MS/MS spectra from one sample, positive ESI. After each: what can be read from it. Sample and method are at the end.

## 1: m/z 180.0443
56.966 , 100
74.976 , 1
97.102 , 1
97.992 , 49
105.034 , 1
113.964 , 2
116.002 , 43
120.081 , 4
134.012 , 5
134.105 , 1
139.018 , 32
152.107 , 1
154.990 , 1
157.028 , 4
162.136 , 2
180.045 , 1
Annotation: Likely calcium adduct ion: CaC6H10N3O+. Confidence 0.90. Observed at 519 s.

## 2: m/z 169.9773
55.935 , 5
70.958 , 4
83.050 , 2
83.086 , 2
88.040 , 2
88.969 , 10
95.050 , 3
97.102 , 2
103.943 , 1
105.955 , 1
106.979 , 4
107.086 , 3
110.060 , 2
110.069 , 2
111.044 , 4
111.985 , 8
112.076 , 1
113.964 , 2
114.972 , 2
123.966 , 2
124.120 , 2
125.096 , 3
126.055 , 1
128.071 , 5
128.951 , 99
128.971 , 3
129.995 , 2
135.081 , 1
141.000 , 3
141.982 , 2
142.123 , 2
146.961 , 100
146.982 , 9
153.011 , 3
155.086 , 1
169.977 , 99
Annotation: Reads as inorganic or metal-containing ion. Confidence 0.80. Observed at 532 s.

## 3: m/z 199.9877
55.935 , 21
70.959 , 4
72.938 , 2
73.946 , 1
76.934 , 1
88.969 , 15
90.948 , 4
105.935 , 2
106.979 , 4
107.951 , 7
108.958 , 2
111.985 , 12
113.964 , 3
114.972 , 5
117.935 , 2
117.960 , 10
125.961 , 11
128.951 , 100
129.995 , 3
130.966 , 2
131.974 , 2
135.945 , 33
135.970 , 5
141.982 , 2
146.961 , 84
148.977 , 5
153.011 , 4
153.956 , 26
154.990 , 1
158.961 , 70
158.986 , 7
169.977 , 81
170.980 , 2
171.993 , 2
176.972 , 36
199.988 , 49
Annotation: Reads as inorganic or metal-containing ion. Confidence 0.80. Observed at 544 s.

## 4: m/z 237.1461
67.055 , 7 (C5H7+ (C7H15NaO3 lost))
81.070 , 15 (C6H9+ (C6H13NaO3 lost))
85.065 , 6 (C5H9O+ (C7H13NaO2 lost))
93.070 , 9 (C7H9+ (C5H13NaO3 lost))
95.086 , 25 (C7H11+ (C5H11NaO3 lost))
105.070 , 5 (C8H9+ (C4H13NaO3 lost))
107.086 , 11 (C8H11+ (C4H11NaO3 lost))
109.065 , 7 (C7H9O+ (C5H13NaO2 lost))
109.101 , 13 (C8H13+ (C4H9NaO3 lost))
113.023 , 8
119.086 , 9 (C9H11+ (C3H11NaO3 lost))
121.101 , 12 (C9H13+ (C3H9NaO3 lost))
123.081 , 6 (C8H11O+ (C4H11NaO2 lost))
123.117 , 6 (C9H15+ (C3H7NaO3 lost))
133.101 , 9 (C10H13+ (C2H9NaO3 lost))
135.080 , 6 (C9H11O+ (C3H11NaO2 lost))
135.117 , 10 (C10H15+ (C2H7NaO3 lost))
145.101 , 7 (C11H13+ (CH9NaO3 lost))
147.117 , 6 (C11H15+ (CH7NaO3 lost))
149.096 , 9 (C10H13O+ (C2H9NaO2 lost))
149.132 , 7 (C11H17+ (CH5NaO3 lost))
159.117 , 9 (C12H15+ (H7NaO3 lost))
161.132 , 10 (C12H17+ (H5NaO3 lost))
163.075 , 7
163.112 , 7 (C11H15O+ (CH7NaO2 lost))
173.132 , 13
177.091 , 6
177.127 , 15 (C12H17O+ (H5NaO2 lost))
191.143 , 8
201.127 , 6
201.164 , 7
205.122 , 11
219.102 , 5
219.138 , 22
219.174 , 11
237.147 , 100 (C12H22NaO3+ (precursor))
Annotation: Ion formula probably C12H22NaO3+. This spectrum alone may not be enough to confirm it. Confidence 0.77. Observed at 536 s.

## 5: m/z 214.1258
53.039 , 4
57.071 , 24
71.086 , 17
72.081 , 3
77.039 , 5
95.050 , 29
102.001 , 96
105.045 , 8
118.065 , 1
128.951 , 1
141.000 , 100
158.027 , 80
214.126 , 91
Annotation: Likely Octhilinone, CCCCCCCCn1sccc1=O (C11H19NOS, [M+H]+). Observed at 536 s.

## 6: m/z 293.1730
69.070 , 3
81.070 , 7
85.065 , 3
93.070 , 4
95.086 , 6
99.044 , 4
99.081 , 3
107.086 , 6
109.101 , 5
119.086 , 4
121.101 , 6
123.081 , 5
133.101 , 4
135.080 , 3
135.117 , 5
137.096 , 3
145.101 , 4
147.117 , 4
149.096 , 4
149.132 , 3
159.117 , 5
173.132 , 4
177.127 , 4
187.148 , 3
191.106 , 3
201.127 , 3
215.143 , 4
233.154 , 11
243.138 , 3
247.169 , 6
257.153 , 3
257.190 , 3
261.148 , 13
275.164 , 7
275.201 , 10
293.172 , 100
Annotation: Neutral losses: CH4O to 261.148, 2 H2O to 257.153, CH2O2 to 247.169, C6H10O4 to 147.117. Fragments with one fitting formula: 173.132 C13H17+, 159.117 C12H15+, 149.132 C11H17+, 149.096 C10H13O+, 147.117 C11H15+, 145.101 C11H13+, 137.096 C9H13O+, 135.117 C10H15+, 135.080 C9H11O+, 133.101 C10H13+, 123.081 C8H11O+, 121.101 C9H13+, 119.086 C9H11+, 109.101 C8H13+, 107.086 C8H11+, 99.081 C6H11O+, 99.044 C5H7O2+, 95.086 C7H11+, 93.070 C7H9+, 85.065 C5H9O+, 81.070 C6H9+, 69.070 C5H9+. Observed at 533 s.

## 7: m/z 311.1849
57.071 , 9 (C4H9+)
71.086 , 1
81.070 , 2
83.086 , 1
95.086 , 2
107.086 , 2
109.102 , 2
111.044 , 3
111.081 , 2
119.086 , 1
121.102 , 2
133.101 , 1
139.112 , 1
141.091 , 1
147.117 , 1
149.133 , 1
153.055 , 5 (C8H9O3+ (C9H18O2 lost))
155.107 , 1
163.112 , 2
181.050 , 4 (C9H9O4+ (C8H18O lost))
181.122 , 2
191.107 , 4
209.117 , 93 (C12H17O3+ (C5H10O2 lost))
219.101 , 1
219.189 , 1
219.203 , 2
237.112 , 100 (C13H17O4+ (C4H10O lost))
251.164 , 2
255.123 , 30 (C13H19O5+ (C4H8 lost))
261.149 , 1
275.200 , 3
279.159 , 1
293.132 , 2
293.174 , 14 (C17H25O4+ (H2O lost))
293.211 , 3
311.185 , 18 (C17H27O5+ (precursor))
Annotation: C17H27O5+; most likely C17H26O5 as [M+H]+. No structure assigned. Confidence 0.82. Observed at 527 s.

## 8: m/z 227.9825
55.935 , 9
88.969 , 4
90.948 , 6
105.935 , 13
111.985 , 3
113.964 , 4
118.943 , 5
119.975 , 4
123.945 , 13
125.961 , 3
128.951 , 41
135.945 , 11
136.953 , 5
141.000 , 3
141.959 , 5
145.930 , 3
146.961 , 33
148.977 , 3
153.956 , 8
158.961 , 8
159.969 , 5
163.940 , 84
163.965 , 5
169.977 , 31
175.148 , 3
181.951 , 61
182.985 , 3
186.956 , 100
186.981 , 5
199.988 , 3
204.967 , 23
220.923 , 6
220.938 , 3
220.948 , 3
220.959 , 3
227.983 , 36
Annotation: Reads as inorganic or metal-containing ion. Confidence 0.80. Observed at 529 s.

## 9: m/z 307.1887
59.050 , 3 (C3H7O+)
81.070 , 3 (C6H9+)
93.070 , 2 (C7H9+)
95.086 , 3 (C7H11+)
105.070 , 2 (C8H9+)
107.086 , 3 (C8H11+)
109.065 , 2 (C7H9O+ (C9H19NaO3 lost))
109.101 , 4 (C8H13+ (C8H15NaO4 lost))
119.086 , 3 (C9H11+ (C7H17NaO4 lost))
121.065 , 3 (C8H9O+ (C8H19NaO3 lost))
121.101 , 3 (C9H13+ (C7H15NaO4 lost))
123.080 , 4 (C8H11O+ (C8H17NaO3 lost))
133.101 , 3 (C10H13+ (C6H15NaO4 lost))
145.101 , 2 (C11H13+ (C5H15NaO4 lost))
147.117 , 2 (C11H15+ (C5H13NaO4 lost))
151.075 , 2 (C9H11O2+ (C7H17NaO2 lost))
151.112 , 3 (C10H15O+ (C6H13NaO3 lost))
159.117 , 3 (C12H15+ (C4H13NaO4 lost))
161.096 , 2 (C11H13O+ (C5H15NaO3 lost))
163.112 , 2 (C11H15O+ (C5H13NaO3 lost))
215.143 , 2 (C15H19O+ (CH9NaO3 lost))
219.138 , 8 (C14H19O2+ (C2H9NaO2 lost))
220.930 , 3
229.122 , 2
229.159 , 2 (C16H21O+ (H7NaO3 lost))
233.154 , 2 (C15H21O2+ (CH7NaO2 lost))
243.174 , 3
247.133 , 2
247.169 , 3 (C16H23O2+ (H5NaO2 lost))
261.185 , 4
271.168 , 4
275.163 , 3
275.201 , 3
289.144 , 3
289.179 , 14
307.188 , 100 (C16H28NaO4+ (precursor))
Annotation: Ion formula probably C16H28NaO4+. This ion alone may not settle the call. Confidence 0.61. Observed at 523 s.

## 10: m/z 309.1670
67.055 , 3 (C5H7+)
69.070 , 4 (C5H9+)
81.070 , 8 (C6H9+)
83.086 , 4 (C6H11+)
93.070 , 4 (C7H9+)
95.086 , 6 (C7H11+)
97.065 , 3 (C6H9O+)
107.086 , 6 (C8H11+)
109.065 , 6 (C7H9O+)
109.101 , 6 (C8H13+)
111.080 , 3 (C7H11O+ (C8H15NaO4 lost))
119.086 , 5 (C9H11+ (C6H15NaO5 lost))
121.101 , 7 (C9H13+ (C6H13NaO5 lost))
123.081 , 5 (C8H11O+ (C7H15NaO4 lost))
123.117 , 4 (C9H15+ (C6H11NaO5 lost))
125.096 , 5 (C8H13O+ (C7H13NaO4 lost))
133.101 , 4 (C10H13+ (C5H13NaO5 lost))
135.117 , 3 (C10H15+ (C5H11NaO5 lost))
137.096 , 3 (C9H13O+ (C6H13NaO4 lost))
145.101 , 4 (C11H13+ (C4H13NaO5 lost))
147.117 , 4 (C11H15+ (C4H11NaO5 lost))
149.096 , 4 (C10H13O+ (C5H13NaO4 lost))
159.117 , 4 (C12H15+ (C3H11NaO5 lost))
173.132 , 4 (C13H17+ (C2H9NaO5 lost))
189.127 , 3 (C13H17O+ (C2H9NaO4 lost))
217.122 , 4 (C14H17O2+ (CH9NaO3 lost))
231.138 , 4 (C15H19O2+ (H7NaO3 lost))
247.204 , 4
249.147 , 4 (C13H22NaO3+ (C2H4O2 lost))
263.201 , 5
273.185 , 12
277.143 , 3
277.179 , 4
291.158 , 5
291.195 , 19
309.167 , 100 (C15H26NaO5+ (precursor))
Annotation: Ion formula probably C15H26NaO5+. A better scan would help confirm this. Confidence 0.74. Observed at 523 s.

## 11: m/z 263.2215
57.071 , 21 (C4H9+)
69.070 , 2
71.086 , 30 (C5H11+ (C9H20O4 lost))
81.070 , 3
89.060 , 100
93.070 , 2
95.086 , 3
107.071 , 6 (C4H11O3+ (C10H20O lost))
107.086 , 3
109.101 , 2
119.086 , 2
121.101 , 4 (C9H13+ (C5H18O4 lost))
130.086 , 10
133.086 , 15
133.101 , 2
145.101 , 2
147.081 , 2
147.117 , 3
151.096 , 71 (C6H15O4+ (C8H16 lost))
161.096 , 3
161.133 , 2
175.112 , 2
185.133 , 2
189.091 , 6
189.127 , 2
189.164 , 2
203.106 , 4
203.143 , 5
207.102 , 3
217.122 , 2
217.159 , 3
231.102 , 2
231.138 , 5
245.117 , 3
245.153 , 5
245.191 , 2
Annotation: [M+H]+ of C14H30O4; best candidate, uncertain: 2-[2-(2-octoxyethoxy)ethoxy]ethanol, CCCCCCCCOCCOCCOCCO. Class: Organooxygen compounds. Confidence 0.68. Observed at 540 s.
Chance of each structure for C14H30O4 [M+H]+: 2-[2-(2-octoxyethoxy)ethoxy]ethanol, CCCCCCCCOCCOCCOCCO: 0.68 | 2-[2-[2-(2-ethylhexoxy)ethoxy]ethoxy]ethanol, CCCCC(CC)COCCOCCOCCO: 0.04 | not listed: 0.28

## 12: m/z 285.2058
69.071 , 62 (C5H9+)
81.071 , 21 (C6H9+)
83.086 , 24 (C6H11+)
93.070 , 18 (C7H9+ (C9H20O4 lost))
95.086 , 34 (C7H11+ (C9H18O4 lost))
97.102 , 40 (C7H13+ (C9H16O4 lost))
107.086 , 26 (C8H11+ (C8H18O4 lost))
109.102 , 55 (C8H13+ (C8H16O4 lost))
111.081 , 28 (C7H11O+ (C9H18O3 lost))
111.117 , 47 (C8H15+ (C8H14O4 lost))
119.086 , 27 (C9H11+ (C7H18O4 lost))
121.101 , 25 (C9H13+ (C7H16O4 lost))
123.080 , 20 (C8H11O+ (C8H18O3 lost))
123.117 , 16 (C9H15+ (C7H14O4 lost))
133.101 , 22 (C10H13+ (C6H16O4 lost))
135.117 , 16 (C10H15+ (C6H14O4 lost))
137.096 , 30 (C9H13O+ (C7H16O3 lost))
147.117 , 22 (C11H15+ (C5H14O4 lost))
155.107 , 34 (C9H15O2+ (C7H14O2 lost))
161.133 , 22
171.117 , 16 (C13H15+ (C3H14O4 lost))
175.148 , 19 (C13H19+ (C3H10O4 lost))
189.164 , 29 (C14H21+ (C2H8O4 lost))
203.143 , 18 (C14H19O+ (C2H10O3 lost))
203.179 , 40 (C15H23+ (CH6O4 lost))
216.259 , 20
216.272 , 64
221.153 , 58 (C14H21O2+ (C2H8O2 lost))
221.190 , 100 (C15H25O+ (CH2O2 + H2O lost))
225.128 , 19
239.143 , 18
239.201 , 17 (C15H27O2+ (CH2O2 lost))
249.185 , 30 (C16H25O2+ (2 H2O lost))
253.180 , 30 (C15H25O3+ (CH4O lost))
267.196 , 54 (C16H27O3+ (H2O lost))
285.205 , 49 (C16H29O4+ (precursor))
Annotation: C16H29O4+; most likely C16H28O4 as [M+H]+. No structure assigned. Confidence 0.78. Observed at 530 s.
Chance of each structure for C16H28O4 [M+H]+: dimethyl tetradec-2-enedioate, COC(=O)C=CCCCCCCCCCCC(=O)OC: 0.08 | not listed: 0.92

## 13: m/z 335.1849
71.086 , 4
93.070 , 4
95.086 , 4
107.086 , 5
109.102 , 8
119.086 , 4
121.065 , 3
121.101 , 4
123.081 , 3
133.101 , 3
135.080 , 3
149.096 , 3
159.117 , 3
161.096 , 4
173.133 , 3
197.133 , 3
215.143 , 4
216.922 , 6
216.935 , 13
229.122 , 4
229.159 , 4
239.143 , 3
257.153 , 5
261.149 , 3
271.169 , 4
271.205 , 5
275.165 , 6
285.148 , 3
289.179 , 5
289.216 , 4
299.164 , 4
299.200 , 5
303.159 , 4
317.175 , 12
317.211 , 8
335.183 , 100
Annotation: Neutral losses: H2O to 317.175, CH4O to 303.159, 2 H2O to 299.164, C2H4O2 to 275.165. Fragments with one fitting formula: 173.133 C13H17+, 149.096 C10H13O+, 135.080 C9H11O+, 133.101 C10H13+, 123.081 C8H11O+, 121.101 C9H13+, 121.065 C8H9O+, 119.086 C9H11+, 109.102 C8H13+, 107.086 C8H11+, 95.086 C7H11+, 93.070 C7H9+, 71.086 C5H11+. Observed at 526 s.

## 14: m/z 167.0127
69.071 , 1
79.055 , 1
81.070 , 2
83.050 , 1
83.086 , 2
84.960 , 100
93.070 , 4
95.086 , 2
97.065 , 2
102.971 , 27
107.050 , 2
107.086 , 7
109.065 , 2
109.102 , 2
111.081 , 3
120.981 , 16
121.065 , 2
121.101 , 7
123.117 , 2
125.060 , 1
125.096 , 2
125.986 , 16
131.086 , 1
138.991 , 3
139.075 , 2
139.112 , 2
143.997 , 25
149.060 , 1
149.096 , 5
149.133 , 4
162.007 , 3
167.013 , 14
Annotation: Reads as inorganic or metal-containing ion. Confidence 0.80. Observed at 529 s.

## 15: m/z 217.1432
55.019 , 1
55.055 , 8 (C4H7+ (C7H14O4 lost))
67.055 , 5 (C5H7+ (C6H14O4 lost))
69.034 , 4 (C4H5O+ (C7H16O3 lost))
69.071 , 2
79.055 , 3
81.070 , 3
83.050 , 2
83.086 , 16 (C6H11+ (C5H10O4 lost))
91.055 , 1
93.070 , 7 (C7H9+ (C4H12O4 lost))
97.102 , 60 (C7H13+ (C4H8O4 lost))
107.086 , 27 (C8H11+ (C3H10O4 lost))
109.101 , 2
111.081 , 3
117.070 , 1
119.086 , 1
121.101 , 1
125.096 , 100 (C8H13O+ (C3H8O3 lost))
135.081 , 20 (C9H11O+ (C2H10O3 lost))
135.117 , 1
143.107 , 2
149.132 , 2
153.091 , 23 (C9H13O2+ (C2H8O2 lost))
157.101 , 1
157.122 , 12 (C9H17O2+ (piece *CCCCCCCC(=O)OC))
161.096 , 1
167.143 , 1
171.102 , 5 (C9H15O3+ (C2H6O lost))
171.117 , 2
185.096 , 1
185.117 , 3
189.127 , 2
199.111 , 1
203.128 , 96 (C10H19O4+ (CH2 lost))
217.142 , 1 (C11H21O4+ (precursor))
Annotation: Likely Dimethyl azelate, COC(=O)CCCCCCCC(=O)OC (C11H20O4, [M+H]+). Class: Fatty Acyls. Confidence 0.71. Observed at 521 s.
Chance of each structure for C11H20O4 [M+H]+: Dimethyl azelate, COC(=O)CCCCCCCC(=O)OC: 0.71 | 10-Methoxy-10-oxodecanoic acid, COC(=O)CCCCCCCCC(=O)O: 0.04 | not listed: 0.25

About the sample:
Source given for the study: Synechococcus and Environmental
Instrument: Q-Exactive HF
Preparation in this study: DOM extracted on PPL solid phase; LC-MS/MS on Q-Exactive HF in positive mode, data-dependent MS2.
Study design: An interlaboratory comparison of dissolved organic matter (DOM) samples analysed by LC-MS/MS in one lab. Samples include environmental and Synechococcus-derived DOM extracts, with dilution or mixing series, plus blanks and a QC mix.
Method: Q-Exactive HF, positive mode, MS2
Study: InterLab DOM Comparison Lab 8 - Raw and mzML files
